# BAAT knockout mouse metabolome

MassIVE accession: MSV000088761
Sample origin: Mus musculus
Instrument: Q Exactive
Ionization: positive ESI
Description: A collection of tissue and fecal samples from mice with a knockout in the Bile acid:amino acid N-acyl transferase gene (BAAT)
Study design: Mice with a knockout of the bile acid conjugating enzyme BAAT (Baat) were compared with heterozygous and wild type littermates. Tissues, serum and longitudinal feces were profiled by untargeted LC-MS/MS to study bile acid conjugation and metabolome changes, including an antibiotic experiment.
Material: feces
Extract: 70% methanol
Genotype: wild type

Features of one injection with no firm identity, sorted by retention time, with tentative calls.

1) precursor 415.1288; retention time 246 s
**mid, 4–15 %** 70.065 [C4H8N+],72.081 [C4H10N+],84.081 [C5H10N+],88.021 [C3H6NS+],132.048 [C5H10NOS+ (*NCCSC(=O)CC)],133.086 [C6H13O3+],184.097 [C9H14NO3+],261.126 [C11H21N2O3S+]
**high, 15–50 %** 86.096 [C5H12N+],89.060 [C4H9O2+],99.055 [C4H7N2O+],142.086 [C7H12NO2+],159.058 [C6H11N2OS+]
**top, > 50 %** 317.152 [C14H25N2O4S+ (*CC(C)(C)C(O)C(=O)NCCC(=O)NCCSC(=O)CC)]
Assignment: Likely CCC(=O)SCCNC(=O)CCNC(=O)C(O)C(C)(C)COP(=O)(O)O (C14H27N2O8PS, [M+H]+).
Ranked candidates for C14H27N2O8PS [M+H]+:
CCC(=O)SCCNC(=O)CCNC(=O)C(O)C(C)(C)COP(=O)(O)O (0.75)
something else (0.25)

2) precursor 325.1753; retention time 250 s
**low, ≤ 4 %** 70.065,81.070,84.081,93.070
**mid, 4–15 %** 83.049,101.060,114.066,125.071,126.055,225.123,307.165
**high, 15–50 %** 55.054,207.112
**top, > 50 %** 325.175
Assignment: Candidate ion formulas, none certain: C16H25N2O5+ (score 0.94, explains 92%). Top candidate: [M+H]+ of C16H24N2O5. Under C16H25N2O5+: fragment formulas: 307.165 C16H23N2O4+, 225.123 C11H17N2O3+, 207.112 C11H15N2O2+, 126.055 C6H8NO2+, 125.071 C6H9N2O+, 101.060 C5H9O2+, 93.070 C7H9+, 84.081 C5H10N+, 83.049 C5H7O+, 81.070 C6H9+, 70.065 C4H8N+, 55.054 C4H7+. Losses from the precursor: H2O to 307.165.

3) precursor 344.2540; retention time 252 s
**low, ≤ 4 %** 55.054,245.185
**mid, 4–15 %** 69.070 [C5H9+],199.180 [C11H23N2O+],227.175 [C12H23N2O2+]
**high, 15–50 %** 72.081 [C4H10N+],185.165 [C10H21N2O+],213.159 [C11H21N2O2+]
**top, > 50 %** 86.096 [C5H12N+]
Assignment: [M+H]+ of C17H33N3O4; a weak lead is Val-Leu-Ile, CCC(C)C(NC(=O)C(CC(C)C)NC(=O)C(N)C(C)C)C(=O)O or something close to it. Likely class: Polypeptides.
Ranked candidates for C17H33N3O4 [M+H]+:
Val-Ile-Ile, CCC(C)C(NC(=O)C(NC(=O)C(N)C(C)C)C(C)CC)C(=O)O (0.06)
Val-Ile-Leu, CCC(C)C(NC(=O)C(N)C(C)C)C(=O)NC(CC(C)C)C(=O)O (0.04)
Val-Leu-Ile, CCC(C)C(NC(=O)C(CC(C)C)NC(=O)C(N)C(C)C)C(=O)O (0.03)
something else (0.87)

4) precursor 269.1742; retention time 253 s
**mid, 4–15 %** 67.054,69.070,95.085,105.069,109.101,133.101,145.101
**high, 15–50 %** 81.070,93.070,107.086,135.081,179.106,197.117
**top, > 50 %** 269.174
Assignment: Fragments with one fitting formula: 135.081 C9H11O+, 133.101 C10H13+, 109.101 C8H13+, 107.086 C8H11+, 105.069 C8H9+, 95.085 C7H11+, 93.070 C7H9+, 81.070 C6H9+, 69.070 C5H9+, 67.054 C5H7+.

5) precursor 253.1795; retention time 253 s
**high, 15–50 %** 67.054 [C5H7+],69.070 [C5H9+],93.070 [C7H9+],107.085 [C8H11+],109.101 [C8H13+],119.085 [C9H11+],133.101 [C10H13+],147.092,161.107,223.169 [C14H23O2+ loss of CH2O]
**top, > 50 %** 81.070 [C6H9+],95.085 [C7H11+],235.108,235.168 [C15H23O2+ loss of H2O]
Assignment: The ion is C15H25O3+.

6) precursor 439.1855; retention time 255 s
**mid, 4–15 %** 110.071,204.102 [C12H14NO2+],263.070 [C17H11O3+]
**high, 15–50 %** 70.065 [C4H8N+],84.081 [C5H10N+],147.044 [C9H7O2+],213.124 [C10H17N2O3+],256.059 [C14H10NO4+],291.064 [C18H11O4+],422.159 [C24H24NO6+ loss of NH3]
**top, > 50 %** 72.081 [C4H10N+],201.053 [C12H9O3+],323.091 [C19H15O5+],439.187 [C24H27N2O6+ (precursor)]
Assignment: Likely formula C24H26N2O6 ([M+H]+, ion C24H27N2O6+). This scan alone may not settle the call.

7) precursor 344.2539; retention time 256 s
**low, ≤ 4 %** 199.180
**mid, 4–15 %** 55.054 [C4H7+],69.070 [C5H9+],231.169 [C11H23N2O3+]
**high, 15–50 %** 72.081 [C4H10N+],185.165 [C10H21N2O+],213.159 [C11H21N2O2+]
**top, > 50 %** 86.096 [C5H12N+]
Assignment: [M+H]+ of C17H33N3O4; a weak lead is Val-Leu-Ile, CCC(C)C(NC(=O)C(CC(C)C)NC(=O)C(N)C(C)C)C(=O)O or something close to it. Likely class: Polypeptides.
Ranked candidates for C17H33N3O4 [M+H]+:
Val-Ile-Ile, CCC(C)C(NC(=O)C(NC(=O)C(N)C(C)C)C(C)CC)C(=O)O (0.06)
Val-Ile-Leu, CCC(C)C(NC(=O)C(N)C(C)C)C(=O)NC(CC(C)C)C(=O)O (0.04)
Val-Leu-Ile, CCC(C)C(NC(=O)C(CC(C)C)NC(=O)C(N)C(C)C)C(=O)O (0.03)
something else (0.87)

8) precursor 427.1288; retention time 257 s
**mid, 4–15 %** 67.054 [C5H7+],72.081 [C4H10N+],86.096 [C5H12N+],99.055 [C4H7N2O+],110.071,113.059 [C6H9O2+],114.037 [C5H8NS+],261.126 [C11H21N2O3S+]
**high, 15–50 %** 70.065 [C4H8N+],84.081 [C5H10N+],142.086 [C7H12NO2+],159.058 [C6H11N2OS+]
**top, > 50 %** 69.033 [C4H5O+],329.152 [C15H25N2O4S+ loss of H3PO4]
Assignment: [M+H]+ of C15H27N2O8PS; a weak lead is CC=CC(=O)SCCNC(=O)CCNC(=O)C(O)C(C)(C)COP(=O)(O)O or something close to it. Likely class: Carboxylic acids and derivatives.
Ranked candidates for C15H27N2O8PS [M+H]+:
CC=CC(=O)SCCNC(=O)CCNC(=O)C(O)C(C)(C)COP(=O)(O)O (0.36)
C=C(C)C(=O)SCCNC(=O)CCNC(=O)C(O)C(C)(C)COP(=O)(O)O (in silico) (0.04)
CC(C)(COP(=O)(O)O)C(O)C(=O)NCCC(=O)NCCSC(=O)C1CC1 (in silico) (0.03)
something else (0.57)
